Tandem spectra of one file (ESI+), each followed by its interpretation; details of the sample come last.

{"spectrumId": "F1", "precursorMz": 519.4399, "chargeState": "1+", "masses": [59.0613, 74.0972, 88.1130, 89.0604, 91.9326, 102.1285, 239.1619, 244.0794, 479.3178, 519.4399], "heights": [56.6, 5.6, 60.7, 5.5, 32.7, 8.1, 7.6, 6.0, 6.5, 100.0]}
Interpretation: Ion formula C31H60NaO4+; adduct and structure open. Another ion of the same compound would help confirm this. Much of the strong signal is not assigned to this ion. tR 476 s.

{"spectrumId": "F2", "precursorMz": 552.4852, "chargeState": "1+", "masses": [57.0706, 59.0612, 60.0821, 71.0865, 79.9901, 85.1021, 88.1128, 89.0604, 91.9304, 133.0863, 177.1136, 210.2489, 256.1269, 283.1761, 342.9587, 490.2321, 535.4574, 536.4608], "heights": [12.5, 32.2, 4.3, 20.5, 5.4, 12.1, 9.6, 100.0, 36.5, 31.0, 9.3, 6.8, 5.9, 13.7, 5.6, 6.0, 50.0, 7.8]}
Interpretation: [M+NH4]+ of C30H62O7; a weak lead is CCCCCCCCCCCCCCCCCCOCCOCCOCCOCCOCCOCCO or something close to it. Class: Organooxygen compounds. Estimated probability 0.64. tR 477 s.
Peaks: 535.4574: C30H63O7+; 283.1761: C12H27O7+; 85.1021: C6H13+; 71.0865: C5H11+; 57.0706: C4H9+
Candidates for C30H62O7 [M+NH4]+, with the chance of each: CCCCCCCCCCCCCCCCCCOCCOCCOCCOCCOCCOCCO (64%); not listed (36%)

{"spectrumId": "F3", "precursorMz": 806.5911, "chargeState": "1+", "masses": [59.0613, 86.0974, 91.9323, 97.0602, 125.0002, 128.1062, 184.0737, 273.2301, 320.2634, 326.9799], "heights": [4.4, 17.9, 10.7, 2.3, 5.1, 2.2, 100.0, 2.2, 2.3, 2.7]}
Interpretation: A weak lead: PC 35:1;O2, C43H84NO10P, [M+H]+. Estimated probability 0.56. tR 477 s.
Peaks: 125.0002: C2H6O4P+; 86.0974: C5H12N+

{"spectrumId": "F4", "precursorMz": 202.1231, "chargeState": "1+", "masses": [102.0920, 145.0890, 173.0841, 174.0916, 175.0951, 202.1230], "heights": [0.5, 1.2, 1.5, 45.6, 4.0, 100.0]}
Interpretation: [M+H]+ of C13H15NO; best candidate, uncertain: 6-ethoxy-2,4-dimethylquinoline, CCOc1ccc2nc(C)cc(C)c2c1. Class: Quinolines and derivatives. Estimated probability 0.67. tR 478 s.
Peaks: 202.1230: C13H16NO+ precursor; 174.0916: C11H12NO+
Candidates for C13H15NO [M+H]+, with the chance of each: 6-ethoxy-2,4-dimethylquinoline, CCOc1ccc2nc(C)cc(C)c2c1 (67%); not listed (33%)

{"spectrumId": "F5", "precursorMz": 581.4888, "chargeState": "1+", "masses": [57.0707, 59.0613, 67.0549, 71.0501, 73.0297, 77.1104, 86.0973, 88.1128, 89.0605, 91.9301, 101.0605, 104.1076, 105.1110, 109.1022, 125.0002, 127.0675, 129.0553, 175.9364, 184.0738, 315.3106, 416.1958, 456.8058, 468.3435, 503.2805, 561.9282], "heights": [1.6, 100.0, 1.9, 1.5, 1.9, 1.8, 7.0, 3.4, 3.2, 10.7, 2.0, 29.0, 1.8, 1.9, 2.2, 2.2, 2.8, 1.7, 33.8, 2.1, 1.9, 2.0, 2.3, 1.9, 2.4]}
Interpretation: Low-mass fragments fit 104.1076 C5H14NO+, 86.0973 C5H12N+, 59.0613 C2H7N2+. Commonly read as 104.1076 (choline), though other structures fit. tR 478 s.

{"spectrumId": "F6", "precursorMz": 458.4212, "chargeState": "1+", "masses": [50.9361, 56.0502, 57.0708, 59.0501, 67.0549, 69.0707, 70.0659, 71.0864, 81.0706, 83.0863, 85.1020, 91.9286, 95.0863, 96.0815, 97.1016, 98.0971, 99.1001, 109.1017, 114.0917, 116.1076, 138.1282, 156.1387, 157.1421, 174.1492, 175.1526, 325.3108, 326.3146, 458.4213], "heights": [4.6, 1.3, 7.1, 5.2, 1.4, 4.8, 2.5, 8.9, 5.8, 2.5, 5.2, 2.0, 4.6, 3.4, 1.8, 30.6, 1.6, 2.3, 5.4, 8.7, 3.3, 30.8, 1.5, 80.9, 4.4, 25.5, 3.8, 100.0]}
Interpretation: C27H56NO4+; most likely C27H55NO4 as [M+H]+. No structure assigned. Class: Fatty Acyls. Estimated probability 0.89. tR 481 s.
Peaks: 458.4213: C27H56NO4+ precursor; 325.3108: C21H41O2+; 174.1492: C9H20NO2+; 156.1387: C9H18NO+; 138.1282: C9H16N+; 116.1076: C6H14NO+; 114.0917: C6H12NO+; 98.0971: C6H12N+; 96.0815: C6H10N+; 95.0863: C7H11+; 85.1020: C6H13+; 81.0706: C6H9+; 71.0864: C5H11+; 69.0707: C5H9+; 59.0501: C3H7O+; 57.0708: C4H9+
Candidates for C27H55NO4 [M+H]+, with the chance of each: CCCCCCCCCCCCCCCCCC(=O)OC(C)CN(CC(C)O)CC(C)O (in silico) (10%); not listed (90%)

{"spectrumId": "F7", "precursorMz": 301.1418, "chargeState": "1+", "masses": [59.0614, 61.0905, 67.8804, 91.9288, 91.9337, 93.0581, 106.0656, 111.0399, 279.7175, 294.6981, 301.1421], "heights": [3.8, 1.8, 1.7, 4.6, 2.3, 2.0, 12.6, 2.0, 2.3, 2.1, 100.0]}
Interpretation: Low-mass fragments fit 106.0656 C7H8N+, 59.0614 C2H7N2+. tR 481 s.

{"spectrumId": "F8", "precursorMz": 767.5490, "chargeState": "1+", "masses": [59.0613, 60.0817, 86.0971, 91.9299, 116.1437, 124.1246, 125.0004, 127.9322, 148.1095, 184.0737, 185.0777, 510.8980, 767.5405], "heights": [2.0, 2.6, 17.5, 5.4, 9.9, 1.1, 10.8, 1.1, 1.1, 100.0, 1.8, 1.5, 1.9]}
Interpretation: Low-mass fragments fit 116.1437 C7H18N+, 86.0971 C5H12N+. tR 485 s.

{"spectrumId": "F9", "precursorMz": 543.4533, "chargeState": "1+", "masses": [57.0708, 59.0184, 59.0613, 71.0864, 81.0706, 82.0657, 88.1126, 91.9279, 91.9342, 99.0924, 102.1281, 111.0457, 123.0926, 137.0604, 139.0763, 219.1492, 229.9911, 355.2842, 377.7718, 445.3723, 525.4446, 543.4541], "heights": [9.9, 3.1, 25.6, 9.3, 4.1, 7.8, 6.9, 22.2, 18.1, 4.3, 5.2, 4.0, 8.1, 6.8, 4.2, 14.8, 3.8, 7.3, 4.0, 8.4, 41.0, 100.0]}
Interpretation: Mass differences fit H2O to 525.4446. Low-mass fragments fit 123.0926 C7H11N2+, 111.0457 C6H7O2+, 102.1281 C6H16N+, 99.0924 C5H11N2+, 88.1126 C5H14N+, 82.0657 C5H8N+, 81.0706 C6H9+, 71.0864 C5H11+, 59.0613 C2H7N2+, 57.0708 C4H9+. tR 485 s.

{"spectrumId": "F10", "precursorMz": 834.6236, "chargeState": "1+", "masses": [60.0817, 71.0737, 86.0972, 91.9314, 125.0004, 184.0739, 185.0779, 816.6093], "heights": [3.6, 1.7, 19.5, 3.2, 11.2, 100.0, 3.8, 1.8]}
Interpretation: A weak lead: PC 37:1;O2, C45H88NO10P, [M+H]+. Estimated probability 0.50. tR 486 s.
Peaks: 125.0004: C2H6O4P+; 86.0972: C5H12N+

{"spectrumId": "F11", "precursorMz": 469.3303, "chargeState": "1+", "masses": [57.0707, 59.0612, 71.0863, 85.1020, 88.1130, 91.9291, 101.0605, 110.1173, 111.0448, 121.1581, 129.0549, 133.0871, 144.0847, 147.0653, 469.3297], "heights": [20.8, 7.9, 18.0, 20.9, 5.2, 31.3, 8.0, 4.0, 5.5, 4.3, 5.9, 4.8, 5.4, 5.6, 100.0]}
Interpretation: Ion formula probably C28H46NaO4+. Another ion of the same compound would help confirm this. Estimated probability 0.57. tR 487 s.
Peaks: 469.3297: C28H46NaO4+ precursor; 147.0653: C6H11O4+; 129.0549: C6H9O3+; 111.0448: C6H7O2+; 101.0605: C5H9O2+; 85.1020: C6H13+; 71.0863: C5H11+; 57.0707: C4H9+

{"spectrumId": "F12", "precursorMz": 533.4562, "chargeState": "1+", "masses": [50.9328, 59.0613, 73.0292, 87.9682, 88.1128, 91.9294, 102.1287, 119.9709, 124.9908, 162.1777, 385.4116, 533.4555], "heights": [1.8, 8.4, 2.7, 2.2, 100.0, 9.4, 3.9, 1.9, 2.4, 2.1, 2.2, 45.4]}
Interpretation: Ion formula C32H62NaO4+; adduct and structure open. Another ion of the same compound would help confirm this. Much of the strong signal is not assigned to this ion. tR 488 s.

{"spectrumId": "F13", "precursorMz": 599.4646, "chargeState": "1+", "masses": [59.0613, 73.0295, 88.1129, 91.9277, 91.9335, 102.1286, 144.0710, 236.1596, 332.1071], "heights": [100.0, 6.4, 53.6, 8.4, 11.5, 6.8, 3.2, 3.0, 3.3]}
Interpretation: Low-mass fragments fit 102.1286 C6H16N+, 88.1129 C5H14N+, 73.0295 C3H5O2+, 59.0613 C2H7N2+. Formula candidates: C33H63N2O7+ (score 0.27, explains 66%). tR 488 s.

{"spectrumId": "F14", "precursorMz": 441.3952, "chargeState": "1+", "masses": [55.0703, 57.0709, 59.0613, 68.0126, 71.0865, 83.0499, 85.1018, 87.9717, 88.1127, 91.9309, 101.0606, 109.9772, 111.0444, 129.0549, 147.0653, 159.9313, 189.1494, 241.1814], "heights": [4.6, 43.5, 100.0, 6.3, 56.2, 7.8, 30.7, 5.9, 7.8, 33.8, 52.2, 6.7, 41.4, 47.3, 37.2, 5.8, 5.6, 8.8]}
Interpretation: C27H53O4+; most likely C27H52O4 as [M+H]+. No structure assigned. Class: Fatty Acyls. Estimated probability 0.89. tR 489 s.
Peaks: 241.1814: C14H25O3+; 189.1494: C10H21O3+; 147.0653: C6H11O4+; 129.0549: C6H9O3+; 111.0444: C6H7O2+; 101.0606: C5H9O2+; 85.1018: C6H13+; 83.0499: C5H7O+; 71.0865: C5H11+; 57.0709: C4H9+
Candidates for C27H52O4 [M+H]+, with the chance of each: CCCCCCCCCCCCCOC(=O)CCCCC(=O)OCCCCCCCC (in silico) (14%); not listed (86%)

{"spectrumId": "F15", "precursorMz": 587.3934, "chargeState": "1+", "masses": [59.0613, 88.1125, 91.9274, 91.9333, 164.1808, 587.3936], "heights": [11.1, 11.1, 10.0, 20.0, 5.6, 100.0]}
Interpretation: Ion formula probably C33H56NaO7+. Another ion of the same compound would help confirm this. tR 490 s.

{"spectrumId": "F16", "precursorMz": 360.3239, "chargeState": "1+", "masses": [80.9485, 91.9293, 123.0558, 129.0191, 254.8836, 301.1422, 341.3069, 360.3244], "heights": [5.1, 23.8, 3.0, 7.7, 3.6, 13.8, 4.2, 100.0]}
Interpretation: Ion formula C22H43NNaO+; adduct and structure open. Another ion of the same compound would help confirm this. tR 491 s.

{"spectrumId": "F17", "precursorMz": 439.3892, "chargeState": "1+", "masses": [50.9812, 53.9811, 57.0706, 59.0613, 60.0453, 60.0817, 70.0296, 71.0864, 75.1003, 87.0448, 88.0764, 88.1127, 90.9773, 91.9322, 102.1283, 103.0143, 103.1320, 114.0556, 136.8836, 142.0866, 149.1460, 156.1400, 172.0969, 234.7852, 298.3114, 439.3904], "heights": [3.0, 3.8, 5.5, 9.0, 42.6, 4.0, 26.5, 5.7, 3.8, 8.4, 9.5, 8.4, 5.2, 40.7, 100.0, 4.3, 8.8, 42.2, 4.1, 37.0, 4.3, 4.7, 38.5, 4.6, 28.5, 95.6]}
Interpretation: Formula candidates: C26H51N2O3+ (score 0.64, explains 81%). Top candidate: [M+H]+ of C26H50N2O3. If C26H51N2O3+: peaks explained: 298.3114 C19H40NO+, 172.0969 C8H14NO3+, 156.1400 C9H18NO+, 142.0866 C7H12NO2+, 114.0556 C5H8NO2+, 103.0143 C2H3N2O3+, 102.1283 C6H16N+, 88.1127 C5H14N+, 88.0764 C4H10NO+, 87.0448 C4H7O2+, 71.0864 C5H11+, 70.0296 C3H4NO+, 60.0453 C2H6NO+, 59.0613 C2H7N2+, 57.0706 C4H9+. tR 492 s.

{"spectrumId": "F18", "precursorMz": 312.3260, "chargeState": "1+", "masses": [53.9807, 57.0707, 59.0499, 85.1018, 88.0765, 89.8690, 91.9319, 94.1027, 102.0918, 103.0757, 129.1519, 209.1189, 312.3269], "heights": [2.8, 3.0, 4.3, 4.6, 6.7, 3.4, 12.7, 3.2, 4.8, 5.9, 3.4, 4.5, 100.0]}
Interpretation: Ion formula probably C20H42NO+. tR 493 s.

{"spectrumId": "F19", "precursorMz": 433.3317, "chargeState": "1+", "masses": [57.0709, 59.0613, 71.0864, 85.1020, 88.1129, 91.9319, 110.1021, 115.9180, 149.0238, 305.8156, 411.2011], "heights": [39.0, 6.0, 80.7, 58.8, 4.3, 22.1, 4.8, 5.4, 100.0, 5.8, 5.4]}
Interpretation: C27H45O4+; most likely C27H44O4 as [M+H]+. No structure assigned. Class: Benzene and substituted derivatives. Estimated probability 0.91. tR 496 s.
Peaks: 149.0238: C8H5O3+; 85.1020: C6H13+; 71.0864: C5H11+; 57.0709: C4H9+
Candidates for C27H44O4 [M+H]+, with the chance of each: CC(C)CCCCCCCOC(=O)c1ccccc1C(=O)OCCCCCCC(C)C (14%); 2-O-decyl 1-O-nonyl benzene-1,2-dicarboxylate, CCCCCCCCCCOC(=O)c1ccccc1C(=O)OCCCCCCCCC (9%); not listed (77%)

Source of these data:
Organism: Homo sapiens
Acquired on: Q-Exactive
Preparation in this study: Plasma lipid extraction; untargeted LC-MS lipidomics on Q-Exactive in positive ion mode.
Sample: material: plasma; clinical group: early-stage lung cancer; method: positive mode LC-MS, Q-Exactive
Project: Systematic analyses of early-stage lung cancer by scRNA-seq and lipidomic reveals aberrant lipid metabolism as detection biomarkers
